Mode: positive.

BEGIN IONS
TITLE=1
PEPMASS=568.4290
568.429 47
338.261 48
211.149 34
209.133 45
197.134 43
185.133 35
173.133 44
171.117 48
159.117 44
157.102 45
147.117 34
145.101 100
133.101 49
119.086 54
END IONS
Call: Formula candidates: C36H59NO2P+, score 0.08. Small ions: 171.117 C13H15+, 159.117 C12H15+, 157.102 C12H13+, 147.117 C11H15+, 145.101 C11H13+, 119.086 C9H11+. Retention time: 580 s.

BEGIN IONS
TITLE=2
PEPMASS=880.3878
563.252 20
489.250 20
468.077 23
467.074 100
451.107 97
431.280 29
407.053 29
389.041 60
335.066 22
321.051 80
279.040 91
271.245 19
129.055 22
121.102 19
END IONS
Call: Small ions: 121.102 C9H13+. Retention time: 357 s.

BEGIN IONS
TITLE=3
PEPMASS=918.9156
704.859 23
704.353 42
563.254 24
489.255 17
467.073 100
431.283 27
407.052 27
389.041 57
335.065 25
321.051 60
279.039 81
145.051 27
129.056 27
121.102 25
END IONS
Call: Small ions: 121.102 C9H13+. Retention time: 353 s.

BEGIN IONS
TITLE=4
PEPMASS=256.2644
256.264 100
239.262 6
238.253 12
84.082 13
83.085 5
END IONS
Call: Ion formula C16H34NO+; adduct and structure open. A better scan would help confirm this. Retention time: 551 s.

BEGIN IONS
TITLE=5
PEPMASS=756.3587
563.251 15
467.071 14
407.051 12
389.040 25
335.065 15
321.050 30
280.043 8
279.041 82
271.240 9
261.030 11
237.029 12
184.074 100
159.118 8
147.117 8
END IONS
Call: Small ions: 159.118 C12H15+, 147.117 C11H15+. Retention time: 400 s.

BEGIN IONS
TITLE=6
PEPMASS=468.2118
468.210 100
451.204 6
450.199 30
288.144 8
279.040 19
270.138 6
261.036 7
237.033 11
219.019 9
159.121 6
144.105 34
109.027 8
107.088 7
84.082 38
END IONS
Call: Losses from the precursor: H2O to 450.199, C12H20O10 to 144.105. Small ions: 84.082 C5H10N+. Possible markers: 84.082 (lysine or pipecolate immonium). Retention time: 312 s.

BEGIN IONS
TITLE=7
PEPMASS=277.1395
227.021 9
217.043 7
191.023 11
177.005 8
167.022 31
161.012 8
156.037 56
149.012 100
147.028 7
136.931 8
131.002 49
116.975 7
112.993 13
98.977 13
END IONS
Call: Reads as calcium adduct ion (CaC11H27NO2S+). Retention time: 407 s.

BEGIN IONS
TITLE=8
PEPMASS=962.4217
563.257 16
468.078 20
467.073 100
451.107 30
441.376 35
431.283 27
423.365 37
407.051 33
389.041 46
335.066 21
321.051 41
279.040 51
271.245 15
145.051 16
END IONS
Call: No confident match or formula. Retention time: 343 s.

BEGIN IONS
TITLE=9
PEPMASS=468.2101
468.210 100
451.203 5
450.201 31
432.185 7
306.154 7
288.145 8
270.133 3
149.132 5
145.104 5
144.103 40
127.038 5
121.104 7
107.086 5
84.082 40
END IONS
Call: Best ion formula, uncertain: C19H34NO12+. Retention time: 318 s.
Peaks: m/z 468.210 C19H34NO12+ precursor | m/z 450.201 C19H32NO11+ | m/z 432.185 C19H30NO10+ | m/z 306.154 C13H24NO7+ | m/z 288.145 C13H22NO6+ | m/z 270.133 C13H20NO5+ | m/z 149.132 C11H17+ | m/z 144.103 C7H14NO2+ | m/z 107.086 C8H11+ | m/z 84.082 C5H10N+

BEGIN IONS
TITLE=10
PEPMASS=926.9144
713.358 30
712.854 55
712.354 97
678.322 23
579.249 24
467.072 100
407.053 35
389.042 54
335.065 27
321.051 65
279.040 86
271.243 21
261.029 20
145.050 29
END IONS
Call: No confident match or formula. Retention time: 327 s.

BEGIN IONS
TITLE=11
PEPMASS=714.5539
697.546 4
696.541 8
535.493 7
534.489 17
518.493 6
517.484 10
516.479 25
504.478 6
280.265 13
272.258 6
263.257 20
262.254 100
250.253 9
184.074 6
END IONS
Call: A weak lead: HexCer 34:2;O3, C40H75NO9, [M+H]+. Retention time: 595 s.
Peaks: m/z 696.541 C40H74NO8+ | m/z 534.489 C34H64NO3+ | m/z 518.493 C34H64NO2+ | m/z 516.479 C34H62NO2+ | m/z 504.478 C33H62NO2+ | m/z 280.265 C18H34NO+ | m/z 272.258 C16H34NO2+ | m/z 262.254 C18H32N+ | m/z 250.253 C17H32N+

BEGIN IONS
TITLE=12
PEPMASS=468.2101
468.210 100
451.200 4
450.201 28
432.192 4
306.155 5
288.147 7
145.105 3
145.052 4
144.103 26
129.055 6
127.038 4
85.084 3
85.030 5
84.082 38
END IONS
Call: Best ion formula, uncertain: C19H34NO12+. Retention time: 325 s.
Peaks: m/z 468.210 C19H34NO12+ precursor | m/z 450.201 C19H32NO11+ | m/z 306.155 C13H24NO7+ | m/z 288.147 C13H22NO6+ | m/z 144.103 C7H14NO2+ | m/z 129.055 C6H9O3+ | m/z 85.030 C4H5O2+ | m/z 84.082 C5H10N+

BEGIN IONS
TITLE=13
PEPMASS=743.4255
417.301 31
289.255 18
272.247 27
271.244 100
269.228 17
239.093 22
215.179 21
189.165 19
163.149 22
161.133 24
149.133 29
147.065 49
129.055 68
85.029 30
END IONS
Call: C38H63O14+; most likely C38H62O14 as [M+H]+. No structure assigned. Likely class: Prenol lipids. Retention time: 303 s.
Peaks: m/z 417.301 C26H41O4+ | m/z 289.255 C20H33O+ | m/z 271.244 C20H31+ | m/z 269.228 C20H29+ | m/z 239.093 C12H15O5+ | m/z 215.179 C16H23+ | m/z 189.165 C14H21+ | m/z 163.149 C12H19+ | m/z 161.133 C12H17+ | m/z 149.133 C11H17+ | m/z 147.065 C6H11O4+ | m/z 129.055 C6H9O3+ | m/z 85.029 C4H5O2+

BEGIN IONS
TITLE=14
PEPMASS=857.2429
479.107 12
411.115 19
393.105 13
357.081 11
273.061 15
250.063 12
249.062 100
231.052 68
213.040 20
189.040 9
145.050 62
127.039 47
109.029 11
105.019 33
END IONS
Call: Small ions: 105.019 C3H5O4+. Retention time: 330 s.

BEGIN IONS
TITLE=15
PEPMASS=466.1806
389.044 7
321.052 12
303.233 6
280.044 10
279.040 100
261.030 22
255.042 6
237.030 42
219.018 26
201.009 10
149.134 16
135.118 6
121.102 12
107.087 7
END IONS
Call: Small ions: 149.134 C11H17+, 135.118 C10H15+, 121.102 C9H13+, 107.087 C8H11+. Retention time: 307 s.

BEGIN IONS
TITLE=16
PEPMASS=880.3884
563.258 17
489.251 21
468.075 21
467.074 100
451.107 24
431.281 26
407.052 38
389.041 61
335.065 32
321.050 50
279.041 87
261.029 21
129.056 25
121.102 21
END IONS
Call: Small ions: 129.056 C6H9O3+, 121.102 C9H13+. Retention time: 368 s.

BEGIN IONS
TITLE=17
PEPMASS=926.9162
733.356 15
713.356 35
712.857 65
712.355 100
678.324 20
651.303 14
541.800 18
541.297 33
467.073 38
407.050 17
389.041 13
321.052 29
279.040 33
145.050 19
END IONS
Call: No annotation. Retention time: 350 s.

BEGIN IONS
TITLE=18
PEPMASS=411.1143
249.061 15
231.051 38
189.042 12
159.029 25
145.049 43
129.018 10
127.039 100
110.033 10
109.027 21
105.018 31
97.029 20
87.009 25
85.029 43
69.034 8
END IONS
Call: Best ion formula, uncertain: C15H23O13+. Retention time: 335 s.
Peaks: m/z 249.061 C9H13O8+ | m/z 231.051 C9H11O7+ | m/z 189.042 C7H9O6+ | m/z 159.029 C6H7O5+ | m/z 129.018 C5H5O4+ | m/z 127.039 C6H7O3+ | m/z 105.018 C3H5O4+ | m/z 97.029 C5H5O2+ | m/z 87.009 C3H3O3+ | m/z 85.029 C4H5O2+ | m/z 69.034 C4H5O+
Ranked candidates for C15H24O14 [M+H-H2O]+: O=C(O)CC(=O)OCC1OC(OC2C(CO)OC(O)C(O)C2O)C(O)C(O)C1O (in silico) (0.11) | O=C(O)CC(=O)OCC1OC(OCC2OC(O)C(O)C(O)C2O)C(O)C(O)C1O (in silico) (0.06) | none of these (0.83)

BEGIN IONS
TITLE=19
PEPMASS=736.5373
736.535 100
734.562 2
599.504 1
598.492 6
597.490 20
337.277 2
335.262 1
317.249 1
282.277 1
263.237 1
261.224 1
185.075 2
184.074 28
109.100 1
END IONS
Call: Formula candidates: C40H75NNaO9+, score 0.09. Retention time: 598 s.

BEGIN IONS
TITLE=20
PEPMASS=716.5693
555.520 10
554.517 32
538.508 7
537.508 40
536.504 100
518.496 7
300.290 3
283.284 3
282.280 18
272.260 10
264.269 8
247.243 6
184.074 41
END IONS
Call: Losses from the precursor: C6H10O5 to 554.517, C6H12O6 to 536.504. Retention time: 605 s.

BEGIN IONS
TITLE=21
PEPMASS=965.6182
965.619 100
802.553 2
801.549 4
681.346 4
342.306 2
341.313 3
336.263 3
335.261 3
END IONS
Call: A weak lead: PI 44:7, C53H89O13P, [M+H]+. Retention time: 646 s.
Peaks: m/z 965.619 C53H90O13P+ precursor | m/z 335.261 C21H35O3+

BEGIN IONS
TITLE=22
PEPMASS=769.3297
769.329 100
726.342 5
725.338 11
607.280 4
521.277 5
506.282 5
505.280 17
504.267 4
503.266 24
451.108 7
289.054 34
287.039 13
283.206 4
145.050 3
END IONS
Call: C35H54NaO17+; most likely C35H54O17 as [M+Na]+. No structure assigned. Retention time: 297 s.
Peaks: m/z 769.329 C35H54NaO17+ precursor | m/z 725.338 C34H54NaO15+ | m/z 289.054 C9H14NaO9+ | m/z 145.050 C6H9O4+

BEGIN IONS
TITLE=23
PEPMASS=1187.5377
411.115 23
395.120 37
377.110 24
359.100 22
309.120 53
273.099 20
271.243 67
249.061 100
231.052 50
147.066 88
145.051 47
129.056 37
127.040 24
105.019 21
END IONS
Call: Small ions: 129.056 C6H9O3+, 127.040 C6H7O3+, 105.019 C3H5O4+. Retention time: 293 s.

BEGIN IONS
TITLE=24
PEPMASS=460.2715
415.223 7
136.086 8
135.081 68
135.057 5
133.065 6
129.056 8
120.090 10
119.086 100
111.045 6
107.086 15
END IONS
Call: Small ions: 129.056 C6H9O3+, 119.086 C9H11+, 111.045 C6H7O2+, 107.086 C8H11+. Retention time: 379 s.

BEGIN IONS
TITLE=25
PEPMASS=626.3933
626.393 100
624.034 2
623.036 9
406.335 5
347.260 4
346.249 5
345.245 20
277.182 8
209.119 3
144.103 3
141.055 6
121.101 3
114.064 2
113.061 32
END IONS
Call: Small ions: 144.103 C7H14NO2+, 121.101 C9H13+. Retention time: 305 s.

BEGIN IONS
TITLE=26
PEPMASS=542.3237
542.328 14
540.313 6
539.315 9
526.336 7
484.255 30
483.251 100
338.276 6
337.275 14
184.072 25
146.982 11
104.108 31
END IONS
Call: C26H50NNaO7P+; most likely C26H50NO7P as [M+Na]+. No structure assigned. Likely class: Glycerophospholipids. Retention time: 410 s.
Peaks: m/z 542.328 C26H50NNaO7P+ precursor | m/z 483.251 C23H41NaO7P+ | m/z 146.982 C2H5NaO4P+ | m/z 104.108 C5H14NO+

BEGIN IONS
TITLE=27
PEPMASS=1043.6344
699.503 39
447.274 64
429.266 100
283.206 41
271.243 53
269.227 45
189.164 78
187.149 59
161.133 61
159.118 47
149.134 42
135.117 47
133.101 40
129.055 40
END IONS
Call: Small ions: 161.133 C12H17+, 159.118 C12H15+, 149.134 C11H17+, 135.117 C10H15+. Retention time: 339 s.

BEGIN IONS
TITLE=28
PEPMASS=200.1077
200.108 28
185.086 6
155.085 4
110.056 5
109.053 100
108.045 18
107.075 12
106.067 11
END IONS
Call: [M+H]+ of C13H13NO; a weak lead is 3-(4-methylanilino)phenol, Cc1ccc(Nc2cccc(O)c2)cc1 or something close to it. Likely class: Benzene and substituted derivatives. Retention time: 335 s.
Peaks: m/z 200.108 C13H14NO+ precursor | m/z 109.053 C6H7NO+• | m/z 108.045 C6H6NO+

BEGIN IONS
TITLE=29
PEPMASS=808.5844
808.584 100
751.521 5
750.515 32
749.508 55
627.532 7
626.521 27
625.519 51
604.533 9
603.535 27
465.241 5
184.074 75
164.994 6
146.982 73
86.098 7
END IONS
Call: Best ion formula, uncertain: C44H84NNaO8P+. Another ion of the same compound would help confirm this. Retention time: 594 s.
Peaks: m/z 808.584 C44H84NNaO8P+ precursor | m/z 750.515 C41H76NaO8P+• | m/z 749.508 C41H75NaO8P+ | m/z 465.241 C23H39NaO6P+ | m/z 164.994 C2H7NaO5P+ | m/z 146.982 C2H5NaO4P+ | m/z 86.098 C5H12N+

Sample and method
Source given for the study: food metagenome
Instrument: maXis
Preparation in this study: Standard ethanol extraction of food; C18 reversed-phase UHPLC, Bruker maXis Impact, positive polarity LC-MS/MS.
Extract: ethanol
Material: Pepper_hot_chili_raw
Method: C18 RP-UHPLC, maXis Impact, positive LC-MS/MS
Study: GFOP - Food - Plate13 complex
